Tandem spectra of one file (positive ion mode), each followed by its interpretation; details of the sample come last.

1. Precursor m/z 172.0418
faint, ≤ 5 %: [107.950; 108.959; 112.076; 125.961; 130.086; 144.048; 148.943; 154.086]
moderate, 5–30 %: [130.966; 148.977; 166.987]
intense, > 30 %: [126.037 [C6H8NS+ (loss of CH2O2)]; 172.042 [precursor]]
Call: Likely formula C7H9NO2S ([M+H]+, ion C7H10NO2S+). (p = 0.80). tR 999 s.

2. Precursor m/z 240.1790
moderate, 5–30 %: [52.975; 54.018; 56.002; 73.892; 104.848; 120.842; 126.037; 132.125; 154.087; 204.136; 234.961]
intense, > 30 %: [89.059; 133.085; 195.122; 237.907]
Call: Ion formula probably C10H26NO5+. This scan alone may not settle the call. tR 1003 s.

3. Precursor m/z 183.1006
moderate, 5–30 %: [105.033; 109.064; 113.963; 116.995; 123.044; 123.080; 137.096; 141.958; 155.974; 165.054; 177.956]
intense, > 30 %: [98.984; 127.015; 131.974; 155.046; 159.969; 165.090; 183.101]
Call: Ion formula probably C10H15O3+. This spectrum alone may not be enough to confirm it. Some main peaks are unassigned, so the spectrum may be mixed. tR 1007 s.

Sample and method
Instrument: LTQ Orbitrap Elite
This injection: run type: blank
Study: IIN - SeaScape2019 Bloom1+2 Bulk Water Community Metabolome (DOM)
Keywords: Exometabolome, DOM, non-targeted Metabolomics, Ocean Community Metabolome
